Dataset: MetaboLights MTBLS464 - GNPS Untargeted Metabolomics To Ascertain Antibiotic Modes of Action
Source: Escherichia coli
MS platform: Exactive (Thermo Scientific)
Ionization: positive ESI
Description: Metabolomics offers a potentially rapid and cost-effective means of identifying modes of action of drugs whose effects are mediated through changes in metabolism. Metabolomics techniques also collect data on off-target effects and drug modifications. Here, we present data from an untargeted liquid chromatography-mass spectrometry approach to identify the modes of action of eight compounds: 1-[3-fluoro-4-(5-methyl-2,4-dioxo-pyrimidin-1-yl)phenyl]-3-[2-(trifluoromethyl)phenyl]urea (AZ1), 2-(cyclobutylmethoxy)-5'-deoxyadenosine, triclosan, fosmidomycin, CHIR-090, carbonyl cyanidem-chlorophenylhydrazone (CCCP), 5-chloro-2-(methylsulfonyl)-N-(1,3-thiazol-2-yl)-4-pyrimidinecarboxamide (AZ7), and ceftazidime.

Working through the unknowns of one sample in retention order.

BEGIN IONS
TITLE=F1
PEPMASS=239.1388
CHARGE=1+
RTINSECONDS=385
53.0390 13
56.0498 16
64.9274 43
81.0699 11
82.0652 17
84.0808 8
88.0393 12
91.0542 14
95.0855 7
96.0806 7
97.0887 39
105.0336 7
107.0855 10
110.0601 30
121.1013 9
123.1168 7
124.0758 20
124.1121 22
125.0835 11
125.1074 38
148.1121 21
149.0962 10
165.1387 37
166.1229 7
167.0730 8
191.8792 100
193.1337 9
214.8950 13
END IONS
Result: Ion formula probably C12H19N2O3+. This spectrum alone may not be enough to confirm it. Confidence 0.83.
Peak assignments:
- 53.0390 C4H5+
- 56.0498 C3H6N+
- 81.0699 C6H9+
- 82.0652 C5H8N+
- 84.0808 C5H10N+
- 88.0393 C3H6NO2+
- 91.0542 C7H7+
- 95.0855 C7H11+
- 96.0806 C6H10N+
- 105.0336 C7H5O+
- 107.0855 C8H11+
- 110.0601 C6H8NO+
- 121.1013 C9H13+
- 123.1168 C9H15+
- 124.0758 C7H10NO+
- 124.1121 C8H14N+
- 125.1074 C7H13N2+
- 148.1121 C10H14N+ (loss of C2H5NO3)
- 149.0962 C10H13O+ (loss of C2H6N2O2)
- 165.1387 C10H17N2+ (loss of C2H2O3)
- 166.1229 C10H16NO+ (loss of C2H3NO2)
- 193.1337 C11H17N2O+ (loss of CH2O2)

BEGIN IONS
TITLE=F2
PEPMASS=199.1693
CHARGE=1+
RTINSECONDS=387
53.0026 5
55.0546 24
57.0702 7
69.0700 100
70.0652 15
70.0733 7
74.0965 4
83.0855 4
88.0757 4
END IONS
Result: By mass alone: 69.0700 C5H9+, 57.0702 C4H9+, 55.0546 C4H7+. No formula scored well. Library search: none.

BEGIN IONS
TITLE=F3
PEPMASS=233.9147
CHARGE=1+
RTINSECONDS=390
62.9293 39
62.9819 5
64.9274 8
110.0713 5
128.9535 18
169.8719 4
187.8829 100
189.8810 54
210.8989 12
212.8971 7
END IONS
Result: Likely inorganic or metal-containing ion. Confidence 0.80.

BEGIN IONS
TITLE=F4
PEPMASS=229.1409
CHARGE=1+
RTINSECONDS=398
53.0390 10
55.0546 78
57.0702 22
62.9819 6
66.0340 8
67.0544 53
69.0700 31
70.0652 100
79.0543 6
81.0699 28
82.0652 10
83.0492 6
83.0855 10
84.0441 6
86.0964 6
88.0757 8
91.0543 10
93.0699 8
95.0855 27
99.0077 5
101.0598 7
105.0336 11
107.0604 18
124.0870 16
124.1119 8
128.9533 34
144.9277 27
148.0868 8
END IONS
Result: By mass alone: 148.0868 C8H10N3+, 124.1119 C8H14N+, 124.0870 C6H10N3+, 107.0604 C6H7N2+, 86.0964 C5H12N+, 82.0652 C5H8N+, 70.0652 C4H8N+, 66.0340 C4H4N+, 57.0702 C4H9+. Candidate ion formulas, none certain: C8H17N6O2+ (88% of fragment height). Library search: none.

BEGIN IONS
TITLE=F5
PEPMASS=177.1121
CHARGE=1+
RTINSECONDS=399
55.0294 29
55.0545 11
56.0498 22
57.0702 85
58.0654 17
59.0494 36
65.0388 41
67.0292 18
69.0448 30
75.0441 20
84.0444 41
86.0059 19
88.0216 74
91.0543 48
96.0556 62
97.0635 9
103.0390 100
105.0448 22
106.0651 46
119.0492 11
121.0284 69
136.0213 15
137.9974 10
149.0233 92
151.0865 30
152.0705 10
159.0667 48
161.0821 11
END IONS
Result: C8H17O4+; most likely C8H16O4 as [M+H]+. No structure assigned. Some main peaks are unassigned, so the spectrum may be mixed.

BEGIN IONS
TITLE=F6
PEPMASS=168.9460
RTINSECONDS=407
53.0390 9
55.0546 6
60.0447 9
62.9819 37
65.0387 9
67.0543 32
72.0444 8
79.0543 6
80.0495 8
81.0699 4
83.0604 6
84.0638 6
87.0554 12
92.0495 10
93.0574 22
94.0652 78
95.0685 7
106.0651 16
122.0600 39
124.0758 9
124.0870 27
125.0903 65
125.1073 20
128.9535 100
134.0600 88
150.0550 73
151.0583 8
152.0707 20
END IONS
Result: No formula scored well. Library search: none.

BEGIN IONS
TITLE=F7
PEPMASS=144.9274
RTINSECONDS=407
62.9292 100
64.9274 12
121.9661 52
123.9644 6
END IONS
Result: Likely inorganic or metal-containing ion. Confidence 0.80.

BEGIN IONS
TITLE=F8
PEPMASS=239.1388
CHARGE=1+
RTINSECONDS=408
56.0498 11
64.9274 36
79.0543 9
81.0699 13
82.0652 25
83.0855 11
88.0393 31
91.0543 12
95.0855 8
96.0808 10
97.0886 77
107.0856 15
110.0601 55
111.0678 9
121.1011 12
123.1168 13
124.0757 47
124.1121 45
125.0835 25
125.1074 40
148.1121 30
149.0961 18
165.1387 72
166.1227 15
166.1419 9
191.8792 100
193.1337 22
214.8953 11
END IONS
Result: Ion formula probably C12H19N2O3+. This scan alone may not settle the call. Confidence 0.74.
Peak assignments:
- 56.0498 C3H6N+
- 79.0543 C6H7+
- 81.0699 C6H9+
- 82.0652 C5H8N+
- 83.0855 C6H11+
- 88.0393 C3H6NO2+
- 91.0543 C7H7+
- 95.0855 C7H11+
- 96.0808 C6H10N+
- 107.0856 C8H11+
- 110.0601 C6H8NO+
- 121.1011 C9H13+
- 123.1168 C9H15+
- 124.0757 C7H10NO+
- 124.1121 C8H14N+
- 125.1074 C7H13N2+
- 148.1121 C10H14N+ (loss of C2H5NO3)
- 149.0961 C10H13O+ (loss of C2H6N2O2)
- 165.1387 C10H17N2+ (loss of C2H2O3)
- 166.1227 C10H16NO+ (loss of C2H3NO2)
- 193.1337 C11H17N2O+ (loss of CH2O2)

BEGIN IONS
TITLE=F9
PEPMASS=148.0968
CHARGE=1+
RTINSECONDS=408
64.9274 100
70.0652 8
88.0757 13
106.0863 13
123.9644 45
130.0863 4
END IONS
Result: The ion is C6H14NO3+. Some main peaks are unassigned, so the spectrum may be mixed.

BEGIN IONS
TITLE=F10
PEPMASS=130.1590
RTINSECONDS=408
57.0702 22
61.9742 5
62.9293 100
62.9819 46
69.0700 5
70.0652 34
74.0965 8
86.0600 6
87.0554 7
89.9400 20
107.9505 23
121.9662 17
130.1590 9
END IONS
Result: Ion formula probably C8H20N+. Some main peaks are unassigned, so the spectrum may be mixed.

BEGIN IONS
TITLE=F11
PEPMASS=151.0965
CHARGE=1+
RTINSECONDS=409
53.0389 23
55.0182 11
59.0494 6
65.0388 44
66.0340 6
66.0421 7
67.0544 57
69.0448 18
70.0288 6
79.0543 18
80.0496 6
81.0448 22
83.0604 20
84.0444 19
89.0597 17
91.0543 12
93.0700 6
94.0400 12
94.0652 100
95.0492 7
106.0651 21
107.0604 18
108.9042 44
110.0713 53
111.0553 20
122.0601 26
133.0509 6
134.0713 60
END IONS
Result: Ion formula probably C6H15O4+. This spectrum alone may not be enough to confirm it. Some main peaks are unassigned, so the spectrum may be mixed.

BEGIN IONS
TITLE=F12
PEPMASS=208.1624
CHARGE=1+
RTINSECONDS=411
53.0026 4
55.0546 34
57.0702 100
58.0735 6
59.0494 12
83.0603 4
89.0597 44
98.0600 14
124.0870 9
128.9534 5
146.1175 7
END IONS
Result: C10H23O4+; most likely C10H22O4 as [M+H]+. No structure assigned. Likely class: Organooxygen compounds. What was isolated is the M+1 isotope of that ion. Confidence 0.93.

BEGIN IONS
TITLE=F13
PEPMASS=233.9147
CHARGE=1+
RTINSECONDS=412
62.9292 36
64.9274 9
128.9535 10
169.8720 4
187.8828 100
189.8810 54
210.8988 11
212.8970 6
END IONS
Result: Likely inorganic or metal-containing ion. Confidence 0.80.

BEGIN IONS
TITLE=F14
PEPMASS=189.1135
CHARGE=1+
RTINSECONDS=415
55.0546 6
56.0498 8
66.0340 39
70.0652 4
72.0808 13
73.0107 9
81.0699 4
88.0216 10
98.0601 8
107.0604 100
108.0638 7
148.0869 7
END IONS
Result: Ion formula probably C10H13N4+. Confidence 0.55.
Peak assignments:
- 55.0546 C4H7+
- 56.0498 C3H6N+
- 66.0340 C4H4N+
- 70.0652 C4H8N+
- 72.0808 C4H10N+
- 81.0699 C6H9+
- 107.0604 C6H7N2+ (loss of C4H6N2)
- 148.0869 C8H10N3+ (loss of C2H3N)

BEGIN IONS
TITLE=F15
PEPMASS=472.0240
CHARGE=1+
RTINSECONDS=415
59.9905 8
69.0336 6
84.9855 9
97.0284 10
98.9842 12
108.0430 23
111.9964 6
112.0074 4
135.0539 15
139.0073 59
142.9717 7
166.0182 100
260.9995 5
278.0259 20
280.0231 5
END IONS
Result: [M+H]+ of C16H15ClN5O6PS; a weak lead is 8-(4-chlorophenylthio)-cAMP, Nc1ncnc2c1nc(Sc1ccc(Cl)cc1)n2C1OC2COP(=O)(O)OC2C1O or something close to it. Likely class: Purine nucleotides. Confidence 0.52.
Peak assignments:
- 59.9905 CH2NS+
- 69.0336 C4H5O+
- 84.9855 C2HN2S+
- 108.0430 C4H4N4+•
- 111.9964 C3H2N3S+
- 135.0539 C5H5N5+•
Candidates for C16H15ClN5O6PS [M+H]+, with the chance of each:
- 8-(4-chlorophenylthio)-cAMP, Nc1ncnc2c1nc(Sc1ccc(Cl)cc1)n2C1OC2COP(=O)(O)OC2C1O: 0.40
- something else: 0.60

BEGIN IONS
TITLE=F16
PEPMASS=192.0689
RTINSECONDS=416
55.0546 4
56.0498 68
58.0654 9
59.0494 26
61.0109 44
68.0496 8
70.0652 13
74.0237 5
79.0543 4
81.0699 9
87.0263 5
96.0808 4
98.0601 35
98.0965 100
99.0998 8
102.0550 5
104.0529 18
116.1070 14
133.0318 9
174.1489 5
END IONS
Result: [M+H]+ of C7H13NO3S; a weak lead is N-acetyl-dl-methionine, CSCCC(NC(C)=O)C(=O)O or something close to it. This scan alone may not settle the call. Confidence 0.68.
Peak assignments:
- 55.0546 C4H7+
- 56.0498 C3H6N+
- 58.0654 C3H8N+
- 59.0494 C3H7O+
- 61.0109 C2H5S+
- 68.0496 C4H6N+
- 70.0652 C4H8N+
- 74.0237 C2H4NO2+
- 79.0543 C6H7+
- 81.0699 C6H9+
- 87.0263 C4H7S+
- 96.0808 C6H10N+ (loss of CH4O3S)
- 98.0601 C5H8NO+ (loss of C2H6O2S)
- 98.0965 C6H12N+ (loss of CH2O3S)
- 102.0550 C4H8NO2+ (loss of C3H6OS)
- 104.0529 C4H10NS+ (loss of C3H4O3)
- 116.1070 C6H14NO+ (loss of CO2S)
- 133.0318 C5H9O2S+ (loss of C2H5NO)
Candidates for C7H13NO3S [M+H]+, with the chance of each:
- N-acetyl-dl-methionine, CSCCC(NC(C)=O)C(=O)O: 0.39
- something else: 0.61

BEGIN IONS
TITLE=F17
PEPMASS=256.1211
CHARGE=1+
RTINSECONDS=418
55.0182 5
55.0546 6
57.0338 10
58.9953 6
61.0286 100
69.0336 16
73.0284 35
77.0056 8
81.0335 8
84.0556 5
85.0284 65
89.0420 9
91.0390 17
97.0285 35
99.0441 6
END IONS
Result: [M+NH4]+ of C9H18O5S; best candidate, uncertain: IPTG, CC(C)SC1OC(CO)C(O)C(O)C1O. Likely class: Organooxygen compounds. Confidence 0.56.
Peak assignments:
- 55.0182 C3H3O+
- 55.0546 C4H7+
- 57.0338 C3H5O+
- 58.9953 C2H3S+
- 61.0286 C2H5O2+
- 69.0336 C4H5O+
- 73.0284 C3H5O2+
- 77.0056 C2H5OS+
- 81.0335 C5H5O+
- 85.0284 C4H5O2+
- 89.0420 C4H9S+
- 91.0390 C3H7O3+
- 97.0285 C5H5O2+
- 99.0441 C5H7O2+
Candidates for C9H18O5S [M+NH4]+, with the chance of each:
- IPTG, CC(C)SC1OC(CO)C(O)C(O)C1O: 0.56
- 2-(hydroxymethyl)-6-propylsulfanyloxane-3,4,5-triol, CCCSC1OC(CO)C(O)C(O)C1O: 0.03
- something else: 0.41

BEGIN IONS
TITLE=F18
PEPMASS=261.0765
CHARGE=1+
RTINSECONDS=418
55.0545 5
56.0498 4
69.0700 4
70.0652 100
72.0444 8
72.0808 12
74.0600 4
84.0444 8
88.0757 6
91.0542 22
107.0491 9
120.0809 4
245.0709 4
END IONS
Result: By mass alone: 107.0491 C7H7O+, 91.0542 C7H7+, 88.0757 C4H10NO+, 84.0444 C4H6NO+, 72.0808 C4H10N+, 72.0444 C3H6NO+, 70.0652 C4H8N+. Candidate ion formulas, none certain: C12H15ClN2NaO+ (93% of fragment height). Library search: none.

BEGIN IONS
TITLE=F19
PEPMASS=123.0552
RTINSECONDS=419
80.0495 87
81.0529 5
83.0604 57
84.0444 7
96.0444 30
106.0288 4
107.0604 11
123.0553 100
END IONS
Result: [M+H]+ of C6H6N2O, probably Nicotinamide, NC(=O)c1cccnc1. Likely class: Pyridines and derivatives. Confidence 0.82.
Peak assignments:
- 80.0495 C5H6N+ (loss of HNCO)
- 84.0444 C4H6NO+ (loss of C2HN)
- 96.0444 C5H6NO+ (loss of HCN)
- 106.0288 C6H4NO+ (loss of NH3)
- 123.0553 C6H7N2O+ (precursor)
Candidates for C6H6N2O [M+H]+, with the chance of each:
- Nicotinamide, NC(=O)c1cccnc1: 0.82
- something else: 0.18
